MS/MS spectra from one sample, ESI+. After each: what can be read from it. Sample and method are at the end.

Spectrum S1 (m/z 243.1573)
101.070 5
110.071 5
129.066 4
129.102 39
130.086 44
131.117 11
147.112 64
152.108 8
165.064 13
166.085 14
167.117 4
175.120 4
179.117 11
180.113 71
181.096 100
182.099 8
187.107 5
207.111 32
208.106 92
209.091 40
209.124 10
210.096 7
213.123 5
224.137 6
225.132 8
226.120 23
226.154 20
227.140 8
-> No annotation. tR 1.1 min.

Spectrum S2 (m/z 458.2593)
120.062 9
129.101 20 C6H13N2O+
141.101 12 C7H13N2O+
167.079 11
181.096 21 C9H13N2O2+
183.150 100
184.152 15
185.093 9
186.125 9
187.105 12
187.142 11
198.084 7
199.104 13 C4H15N4O5+
203.084 10 C16H11+
211.143 26 C11H19N2O2+
212.104 10
213.088 25 C12H11N3O+•
214.118 9 C9H16N3O3+
216.139 7
230.113 98
230.150 7
231.097 50 C9H15N2O5+
238.066 8 C6H12N3O7+
242.147 11
245.111 25 C8H15N5O4+•
248.122 32 C9H18N3O5+
267.077 36
339.204 8
-> Ion C20H36N5O7+, likely [M+H]+ of C20H35N5O7; structure open. tR 2.8 min.

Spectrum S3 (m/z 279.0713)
106.044 4
108.092 4
117.071 4
120.051 6
129.100 4
134.035 18
136.048 6
145.047 5
162.028 25 C7H4N3O2+
164.046 21 C9H8O3+•
180.040 100 C7H6N3O3+
180.074 4
181.045 13
187.061 5 C9H7N4O+
188.074 4
190.018 5
205.079 10
205.129 5
208.036 51
211.990 5
219.056 6
221.058 5
233.066 42 C10H9N4O3+
233.130 6
234.066 11
235.111 4
236.138 4
261.059 10
-> Ion C11H11N4O5+, likely [M+H]+ of C11H10N4O5; structure open. tR 7.7 min.
Possible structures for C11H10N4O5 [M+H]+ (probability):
- CC(NC(=O)c1ccc2[nH]c(=O)c(=O)[nH]c2n1)C(=O)O (in silico), p=15%
- other, p=85%

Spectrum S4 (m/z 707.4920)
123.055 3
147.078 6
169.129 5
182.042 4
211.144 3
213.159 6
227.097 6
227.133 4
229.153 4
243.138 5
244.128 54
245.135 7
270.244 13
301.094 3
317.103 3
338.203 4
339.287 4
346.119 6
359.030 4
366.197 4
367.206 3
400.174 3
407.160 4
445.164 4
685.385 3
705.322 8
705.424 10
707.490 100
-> By mass alone: 123.055 C6H7N2O+. tR 9.4 min.

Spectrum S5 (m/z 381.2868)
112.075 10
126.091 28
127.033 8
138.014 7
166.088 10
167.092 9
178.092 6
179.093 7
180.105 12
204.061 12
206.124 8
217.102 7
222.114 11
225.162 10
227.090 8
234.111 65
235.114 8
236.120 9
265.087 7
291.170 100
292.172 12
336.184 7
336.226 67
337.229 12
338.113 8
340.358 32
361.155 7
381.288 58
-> By mass alone: 167.092 C7H11N4O+, 126.091 C7H12NO+. tR 10.6 min.

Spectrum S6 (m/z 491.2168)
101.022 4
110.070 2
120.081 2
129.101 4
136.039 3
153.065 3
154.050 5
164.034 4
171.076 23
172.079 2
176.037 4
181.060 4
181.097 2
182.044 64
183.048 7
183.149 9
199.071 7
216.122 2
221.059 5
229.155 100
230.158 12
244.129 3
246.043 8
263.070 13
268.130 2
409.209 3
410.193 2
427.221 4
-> Ion C20H35N4O8S+, likely [M+H]+ of C20H34N4O8S; structure open. tR 3.9 min.

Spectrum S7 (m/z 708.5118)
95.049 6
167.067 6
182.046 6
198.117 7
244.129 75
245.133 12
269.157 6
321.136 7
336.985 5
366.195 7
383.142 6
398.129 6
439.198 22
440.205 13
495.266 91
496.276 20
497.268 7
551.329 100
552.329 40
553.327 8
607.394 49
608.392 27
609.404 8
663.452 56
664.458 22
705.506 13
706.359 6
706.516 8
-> Losses from the precursor: C2H7N to 663.452. By mass alone: 95.049 C6H7O+. tR 10.0 min.

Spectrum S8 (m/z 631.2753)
112.047 3
129.100 6
131.121 3
166.052 19 C5H12NO3S+
181.094 3
189.087 4
198.126 3
199.107 20 C9H15N2O3+
209.093 4
222.121 4
227.103 3
240.133 13 C11H18N3O3+
241.115 3
245.095 8
263.104 100
264.109 13
265.104 3
284.130 3
305.135 7
322.105 3
327.114 8
339.164 3
352.154 5
355.193 4
369.172 9
501.229 3
567.277 3
631.274 22
-> Ion C26H43N6O10S+, likely [M+H]+ of C26H42N6O10S; structure open. Class: Polypeptides. tR 1.3 min.
Possible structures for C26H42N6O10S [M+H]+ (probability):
- CS(=O)CCC(NC(=O)C1CCCN1C(=O)C(CCC(=O)O)NC(=O)C(CCCCN)NC(=O)C1CCC(=O)N1)C(=O)O (in silico), p=23%
- other, p=77%

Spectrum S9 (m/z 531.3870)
105.068 1
107.085 1 C8H11+
119.084 13 C9H11+
120.093 1
129.057 2
132.082 1
133.064 3 C9H9O+
135.082 1
157.139 1
170.064 1
180.080 1
207.062 1
211.144 1
213.081 1
215.136 1
241.064 1
257.149 3
263.132 1
269.108 1
273.151 1
277.192 1
337.223 1
346.120 1
349.183 1 C14H30NaO8+
350.188 1
374.152 1
379.194 1
531.387 100 C27H56NaO8+ precursor
-> Ion C27H56NaO8+, likely [M+Na]+ of C27H56O8; structure open. Another ion of the same compound would help confirm this. tR 9.5 min.

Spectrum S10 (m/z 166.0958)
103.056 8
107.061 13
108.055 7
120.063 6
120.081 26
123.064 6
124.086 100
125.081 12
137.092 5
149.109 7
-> Losses from the precursor: C2H2O to 124.086. By mass alone: 124.086 C6H10N3+, 108.055 C5H6N3+. tR 10.2 min.

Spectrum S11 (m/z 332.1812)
102.055 13 C4H8NO2+
110.070 21 C5H8N3+
112.085 14
129.103 23 C6H13N2O+
136.038 12 C7H6NO2+
136.058 11
142.121 11
148.060 42 C5H10NO4+
153.066 12 C7H9N2O2+
156.098 11
157.133 100 C8H17N2O+
169.060 15 C7H9N2O3+
173.090 12 C7H13N2O3+
173.126 32
185.092 15 C8H13N2O3+
187.144 44 C9H19N2O2+
189.085 15 C7H13N2O4+
191.085 14
194.091 11
195.081 11
201.088 11 C11H11N3O+•
215.144 11
219.100 11 C13H15O3+
238.119 11 C13H18O4+•
239.114 11 C12H17NO4+•
241.127 14
251.110 11
315.128 11
-> Best ion formula, uncertain: C14H26N3O6+. tR 2.0 min.

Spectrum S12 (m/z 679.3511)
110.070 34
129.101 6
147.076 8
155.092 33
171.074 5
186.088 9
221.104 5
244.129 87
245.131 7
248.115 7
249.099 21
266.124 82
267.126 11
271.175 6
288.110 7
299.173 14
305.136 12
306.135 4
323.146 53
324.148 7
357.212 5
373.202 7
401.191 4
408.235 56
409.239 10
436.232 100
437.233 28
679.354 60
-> By mass alone: 155.092 C6H11N4O+, 110.070 C5H8N3+. tR 3.4 min.

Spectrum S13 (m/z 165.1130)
103.054 16
106.062 5
107.059 37 C6H7N2+
119.059 5
120.081 15
121.081 14
123.077 11
124.086 100 C6H10N3+
147.070 5
148.088 16
163.098 29
-> Best ion formula, uncertain: C8H13N4+. Another ion of the same compound would help confirm this. tR 13.1 min.

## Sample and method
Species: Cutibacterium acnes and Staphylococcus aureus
MS platform: maXis
This injection: strain: KPA171202 and JE2; extract: methanol-water (4:1); material: culture supernatant; medium: BHI broth, anaerobic; time: day 7; treatment: coculture
Data set: C.acnes and S.aureus BHI coculture
Keywords: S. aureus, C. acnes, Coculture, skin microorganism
